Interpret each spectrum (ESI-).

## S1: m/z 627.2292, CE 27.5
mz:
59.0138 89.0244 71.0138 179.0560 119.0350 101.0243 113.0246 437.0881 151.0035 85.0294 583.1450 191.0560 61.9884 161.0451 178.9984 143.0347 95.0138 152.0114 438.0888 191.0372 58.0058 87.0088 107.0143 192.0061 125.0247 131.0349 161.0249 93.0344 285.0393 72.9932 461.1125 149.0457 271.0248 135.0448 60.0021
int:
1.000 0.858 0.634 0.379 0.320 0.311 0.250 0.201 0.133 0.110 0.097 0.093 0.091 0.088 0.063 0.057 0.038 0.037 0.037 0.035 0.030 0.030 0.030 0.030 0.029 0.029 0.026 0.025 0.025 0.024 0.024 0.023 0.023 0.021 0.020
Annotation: Likely formula C28H38O13 ([M+HCOO]-, ion C29H39O15-). (p = 0.82).
Annotated peaks: m/z 59.0138 C2H3O2-; m/z 71.0138 C3H3O2-; m/z 85.0294 C4H5O2-; m/z 89.0244 C3H5O3-; m/z 101.0243 C4H5O3-; m/z 113.0246 C5H5O3-; m/z 119.0350 C4H7O4-; m/z 143.0347 C6H7O4-; m/z 161.0451 C6H9O5-; m/z 179.0560 C6H11O6-; m/z 191.0560 C7H11O6-
Structure candidates for C28H38O13 [M+HCOO]-, most likely first: 10% COc1cc(C(OC2OC(CO)C(O)C(O)C2O)C(C)Oc2c(OC)cc(C=CCO)cc2OC)cc(OC)c1O (in silico); 90% not listed

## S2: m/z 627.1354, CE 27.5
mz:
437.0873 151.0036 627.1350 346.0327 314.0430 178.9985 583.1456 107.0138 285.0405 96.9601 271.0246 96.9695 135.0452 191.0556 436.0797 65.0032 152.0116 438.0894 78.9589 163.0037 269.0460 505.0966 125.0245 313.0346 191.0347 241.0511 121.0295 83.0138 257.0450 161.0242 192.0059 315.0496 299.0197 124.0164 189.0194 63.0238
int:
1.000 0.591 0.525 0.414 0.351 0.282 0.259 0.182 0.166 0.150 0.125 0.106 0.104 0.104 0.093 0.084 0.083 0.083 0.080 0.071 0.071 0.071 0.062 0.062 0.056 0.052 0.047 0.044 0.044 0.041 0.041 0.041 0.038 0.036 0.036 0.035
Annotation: Ion formula probably C30H27O15-. (p = 0.83).
Annotated peaks: m/z 65.0032 C4HO-; m/z 83.0138 C4H3O2-; m/z 121.0295 C7H5O2-; m/z 125.0245 C6H5O3-; m/z 135.0452 C8H7O2-; m/z 161.0242 C9H5O3-; m/z 191.0347 C10H7O4-; m/z 191.0556 C7H11O6-; m/z 241.0511 C14H9O4-; m/z 269.0460 C15H9O5-; m/z 285.0405 C15H9O6-; m/z 314.0430 C16H10O7-•; m/z 346.0327 C16H10O9-•; m/z 437.0873 C23H17O9-; m/z 583.1456 C29H27O13- (CO2 lost); m/z 627.1350 C30H27O15- precursor

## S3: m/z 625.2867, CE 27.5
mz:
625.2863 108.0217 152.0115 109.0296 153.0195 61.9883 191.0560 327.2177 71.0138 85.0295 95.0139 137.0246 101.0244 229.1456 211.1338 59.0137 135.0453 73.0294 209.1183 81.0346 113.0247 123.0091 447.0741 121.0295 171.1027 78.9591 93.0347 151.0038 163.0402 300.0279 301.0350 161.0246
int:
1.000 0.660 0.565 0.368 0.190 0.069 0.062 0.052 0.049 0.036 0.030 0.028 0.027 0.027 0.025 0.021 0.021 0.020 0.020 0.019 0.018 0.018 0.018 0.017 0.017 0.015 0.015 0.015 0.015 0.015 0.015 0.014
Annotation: Ion formula probably C31H45O13-. (p = 0.78).
Annotated peaks: m/z 71.0138 C3H3O2-; m/z 85.0295 C4H5O2-; m/z 95.0139 C5H3O2-; m/z 101.0244 C4H5O3-; m/z 108.0217 C6H4O2-•; m/z 109.0296 C6H5O2-; m/z 137.0246 C7H5O3-; m/z 152.0115 C7H4O4-•; m/z 153.0195 C7H5O4-; m/z 191.0560 C7H11O6-; m/z 229.1456 C12H21O4-; m/z 327.2177 C18H31O5-; m/z 625.2863 C31H45O13- precursor

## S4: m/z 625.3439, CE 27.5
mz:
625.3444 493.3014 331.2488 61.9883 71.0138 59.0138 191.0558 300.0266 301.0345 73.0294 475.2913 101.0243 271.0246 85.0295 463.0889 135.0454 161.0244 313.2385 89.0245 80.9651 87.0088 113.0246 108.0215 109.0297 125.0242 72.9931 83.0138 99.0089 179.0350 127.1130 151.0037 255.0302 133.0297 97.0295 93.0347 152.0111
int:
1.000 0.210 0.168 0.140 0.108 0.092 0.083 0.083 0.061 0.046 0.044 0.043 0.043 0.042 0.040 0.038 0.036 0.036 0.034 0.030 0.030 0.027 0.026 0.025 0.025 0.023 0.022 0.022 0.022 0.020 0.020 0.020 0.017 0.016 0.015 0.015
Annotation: Mass differences fit C5H8O4 to 493.3014. By mass alone: 127.1130 C8H15O-, 113.0246 C5H5O3-, 109.0297 C6H5O2-, 101.0243 C4H5O3-, 99.0089 C4H3O3-, 97.0295 C5H5O2-, 93.0347 C6H5O-, 89.0245 C3H5O3-, 87.0088 C3H3O3-, 85.0295 C4H5O2-, 83.0138 C4H3O2-, 73.0294 C3H5O2-, 72.9931 C2HO3-, 71.0138 C3H3O2-, 59.0138 C2H3O2-. Possible markers: 89.0245 (lactate). No formula scored well. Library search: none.

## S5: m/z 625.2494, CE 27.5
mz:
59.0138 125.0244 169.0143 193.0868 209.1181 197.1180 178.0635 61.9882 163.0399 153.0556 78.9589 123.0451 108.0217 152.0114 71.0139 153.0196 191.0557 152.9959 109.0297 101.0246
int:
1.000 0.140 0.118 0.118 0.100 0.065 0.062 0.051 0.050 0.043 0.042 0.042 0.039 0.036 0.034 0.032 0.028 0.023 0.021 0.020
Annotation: Ion formula probably C30H41O14-. (p = 0.68).
Annotated peaks: m/z 59.0138 C2H3O2-; m/z 123.0451 C7H7O2-; m/z 125.0244 C6H5O3-; m/z 153.0556 C8H9O3-; m/z 163.0399 C9H7O3-; m/z 169.0143 C7H5O5-; m/z 193.0868 C11H13O3-; m/z 197.1180 C11H17O3-; m/z 209.1181 C12H17O3-

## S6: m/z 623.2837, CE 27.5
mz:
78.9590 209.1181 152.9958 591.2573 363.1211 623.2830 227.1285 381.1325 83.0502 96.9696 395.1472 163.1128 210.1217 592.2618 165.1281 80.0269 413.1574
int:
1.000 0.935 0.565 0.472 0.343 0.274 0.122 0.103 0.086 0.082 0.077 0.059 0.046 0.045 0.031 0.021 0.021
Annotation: Ion formula probably C28H48O13P-.
Annotated peaks: m/z 78.9590 O3P-; m/z 83.0502 C5H7O-; m/z 96.9696 H2O4P-; m/z 152.9958 C3H6O5P-; m/z 163.1128 C11H15O-; m/z 209.1181 C12H17O3-; m/z 227.1285 C12H19O4-; m/z 363.1211 C15H24O8P-; m/z 381.1325 C15H26O9P-; m/z 395.1472 C16H28O9P-; m/z 591.2573 C27H44O12P- (CH4O lost); m/z 623.2830 C28H48O13P- precursor

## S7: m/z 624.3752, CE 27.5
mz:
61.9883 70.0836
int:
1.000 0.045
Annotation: Ion formula probably C33H54NO10-. (p = 0.76).

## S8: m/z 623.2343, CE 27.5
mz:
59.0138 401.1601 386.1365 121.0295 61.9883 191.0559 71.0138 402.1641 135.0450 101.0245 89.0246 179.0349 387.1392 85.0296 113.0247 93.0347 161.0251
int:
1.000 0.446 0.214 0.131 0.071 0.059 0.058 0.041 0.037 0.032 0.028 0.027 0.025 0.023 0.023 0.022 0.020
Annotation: Likely formula C28H36O12 ([M+CH3COO]-, ion C30H39O14-). (p = 0.77).
Annotated peaks: m/z 59.0138 C2H3O2-; m/z 71.0138 C3H3O2-; m/z 121.0295 C7H5O2-; m/z 191.0559 C7H11O6-; m/z 386.1365 C21H22O7-•; m/z 401.1601 C22H25O7-

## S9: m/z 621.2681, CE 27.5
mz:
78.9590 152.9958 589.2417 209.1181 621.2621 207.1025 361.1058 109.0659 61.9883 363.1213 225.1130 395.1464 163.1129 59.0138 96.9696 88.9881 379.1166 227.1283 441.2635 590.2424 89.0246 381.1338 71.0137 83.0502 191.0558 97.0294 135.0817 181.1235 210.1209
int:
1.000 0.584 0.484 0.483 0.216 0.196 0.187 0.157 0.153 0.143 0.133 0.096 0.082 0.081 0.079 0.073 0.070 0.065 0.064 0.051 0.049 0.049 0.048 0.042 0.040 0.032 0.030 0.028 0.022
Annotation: Ion formula probably C28H46O13P-. (p = 0.59).
Annotated peaks: m/z 59.0138 C2H3O2-; m/z 71.0137 C3H3O2-; m/z 78.9590 O3P-; m/z 83.0502 C5H7O-; m/z 88.9881 C2HO4-; m/z 89.0246 C3H5O3-; m/z 96.9696 H2O4P-; m/z 109.0659 C7H9O-; m/z 152.9958 C3H6O5P-; m/z 163.1129 C11H15O-; m/z 191.0558 C7H11O6-; m/z 207.1025 C12H15O3-; m/z 209.1181 C12H17O3-; m/z 225.1130 C12H17O4-; m/z 361.1058 C15H22O8P-; m/z 363.1213 C15H24O8P-; m/z 379.1166 C15H24O9P-; m/z 381.1338 C15H26O9P-; m/z 441.2635 C20H42O8P-; m/z 589.2417 C27H42O12P- (CH4O lost); m/z 621.2621 C28H46O13P- precursor

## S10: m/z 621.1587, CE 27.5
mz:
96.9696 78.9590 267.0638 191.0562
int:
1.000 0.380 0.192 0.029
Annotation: Ranked ion formulas (unconfirmed): C25H34O16P- (100% of fragment height). The first would be C25H35O16P as [M-H]-. Under C25H34O16P-: main product ions: 267.0638 C9H16O7P-, 96.9696 H2O4P-, 78.9590 O3P-. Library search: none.

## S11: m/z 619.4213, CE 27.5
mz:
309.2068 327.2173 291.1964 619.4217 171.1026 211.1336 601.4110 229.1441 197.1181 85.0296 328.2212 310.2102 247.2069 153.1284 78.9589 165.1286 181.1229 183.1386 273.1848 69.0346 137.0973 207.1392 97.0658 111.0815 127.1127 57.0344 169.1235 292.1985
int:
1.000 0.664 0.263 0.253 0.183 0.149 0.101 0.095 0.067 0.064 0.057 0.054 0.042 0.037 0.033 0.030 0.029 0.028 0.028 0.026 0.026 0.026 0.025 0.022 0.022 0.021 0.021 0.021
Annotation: Ion formula probably C36H59O8-. (p = 0.70).
Annotated peaks: m/z 85.0296 C4H5O2-; m/z 171.1026 C9H15O3-; m/z 197.1181 C11H17O3-; m/z 211.1336 C12H19O3-; m/z 229.1441 C12H21O4-; m/z 247.2069 C17H27O-; m/z 291.1964 C18H27O3-; m/z 309.2068 C18H29O4-; m/z 327.2173 C18H31O5-; m/z 601.4110 C36H57O7- (H2O lost); m/z 619.4217 C36H59O8- precursor

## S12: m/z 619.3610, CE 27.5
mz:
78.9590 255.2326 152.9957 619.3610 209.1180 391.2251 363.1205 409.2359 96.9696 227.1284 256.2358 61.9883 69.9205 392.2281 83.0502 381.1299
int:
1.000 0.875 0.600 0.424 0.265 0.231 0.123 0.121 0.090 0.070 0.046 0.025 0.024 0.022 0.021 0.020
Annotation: A weak lead: PA 28:2;O2, C31H57O10P, [M-H]-. (p = 0.64).
Annotated peaks: m/z 78.9590 O3P-; m/z 96.9696 H2O4P-; m/z 152.9957 C3H6O5P-; m/z 209.1180 C12H17O3-; m/z 227.1284 C12H19O4-; m/z 255.2326 C16H31O2-; m/z 391.2251 C19H36O6P-; m/z 409.2359 C19H38O7P-; m/z 619.3610 C31H56O10P- precursor

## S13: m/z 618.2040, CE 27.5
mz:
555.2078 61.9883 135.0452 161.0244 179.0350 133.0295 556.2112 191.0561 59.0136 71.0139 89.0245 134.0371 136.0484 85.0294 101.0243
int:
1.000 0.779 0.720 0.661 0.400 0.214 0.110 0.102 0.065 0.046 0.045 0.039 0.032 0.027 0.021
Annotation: Ion formula probably C26H36NO16-. (p = 0.83).
Annotated peaks: m/z 59.0136 C2H3O2-; m/z 71.0139 C3H3O2-; m/z 89.0245 C3H5O3-; m/z 133.0295 C8H5O2-; m/z 135.0452 C8H7O2-; m/z 161.0244 C9H5O3-; m/z 179.0350 C9H7O4-; m/z 191.0561 C7H11O6-

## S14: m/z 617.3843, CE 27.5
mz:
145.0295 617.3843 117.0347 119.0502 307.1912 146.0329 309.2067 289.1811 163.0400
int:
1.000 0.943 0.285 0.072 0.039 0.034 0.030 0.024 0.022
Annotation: Tentatively 3-O-E-p-coumaroyl alphitolic acid, C=C(C)C1CCC2(C(=O)O)CCC3(C)C(CCC4C5(C)CC(O)C(OC(=O)C=Cc6ccc(O)cc6)C(C)(C)C5CCC43C)C12 or a related isomer (C39H54O6, [M-H]-). Class: Prenol lipids. (p = 0.66).
Annotated peaks: m/z 117.0347 C8H5O-; m/z 119.0502 C8H7O-; m/z 145.0295 C9H5O2-; m/z 617.3843 C39H53O6- precursor
Structure candidates for C39H54O6 [M-H]-, most likely first: 10% 3-O-cis-Coumaroylmaslinic acid, CC1(C)CCC2(C(=O)O)CCC3(C)C(=CCC4C5(C)CC(O)C(OC(=O)C=Cc6ccc(O)cc6)C(C)(C)C5CCC43C)C2C1; 5% CC1CCC2(C(=O)O)CCC3(C)C(=CCC4C5(C)CC(O)C(OC(=O)C=Cc6ccc(O)cc6)C(C)(C)C5CCC43C)C2C1C; 5% 3-O-E-p-coumaroyl alphitolic acid, C=C(C)C1CCC2(C(=O)O)CCC3(C)C(CCC4C5(C)CC(O)C(OC(=O)C=Cc6ccc(O)cc6)C(C)(C)C5CCC43C)C12; 4% CC1CC(C(=O)O)C2CCC3(C)C(=CCC4C5(C)CC(O)C(OC(=O)C=Cc6ccc(O)cc6)C(C)(C)C5CCC43C)C2C1C; 76% not listed

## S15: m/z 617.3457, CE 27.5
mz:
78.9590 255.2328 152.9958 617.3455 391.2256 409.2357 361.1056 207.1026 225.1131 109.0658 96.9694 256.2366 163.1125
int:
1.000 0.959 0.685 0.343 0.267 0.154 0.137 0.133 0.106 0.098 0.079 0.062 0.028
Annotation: A weak lead: PA 28:3;O2, C31H55O10P, [M-H]-. (p = 0.64).
Annotated peaks: m/z 78.9590 O3P-; m/z 96.9694 H2O4P-; m/z 109.0658 C7H9O-; m/z 152.9958 C3H6O5P-; m/z 207.1026 C12H15O3-; m/z 225.1131 C12H17O4-; m/z 255.2328 C16H31O2-; m/z 361.1056 C15H22O8P-; m/z 391.2256 C19H36O6P-; m/z 409.2357 C19H38O7P-; m/z 617.3455 C31H54O10P- precursor

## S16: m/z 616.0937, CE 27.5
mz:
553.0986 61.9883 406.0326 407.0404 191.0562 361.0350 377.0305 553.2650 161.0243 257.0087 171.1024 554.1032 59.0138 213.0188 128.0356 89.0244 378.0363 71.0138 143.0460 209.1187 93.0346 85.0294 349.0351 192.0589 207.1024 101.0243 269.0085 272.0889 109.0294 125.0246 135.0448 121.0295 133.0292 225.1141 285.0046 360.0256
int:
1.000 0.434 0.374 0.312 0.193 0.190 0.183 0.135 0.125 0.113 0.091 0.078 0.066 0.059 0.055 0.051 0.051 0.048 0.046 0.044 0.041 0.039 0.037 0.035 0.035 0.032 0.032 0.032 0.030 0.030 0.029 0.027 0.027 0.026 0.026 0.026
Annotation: By mass alone: 128.0356 C5H6NO3-, 89.0244 C3H5O3-, 59.0138 C2H3O2-. No formula scored well. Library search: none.

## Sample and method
Source given for the study: Nyssa sinensis
Acquired on: Q Exactive
Project: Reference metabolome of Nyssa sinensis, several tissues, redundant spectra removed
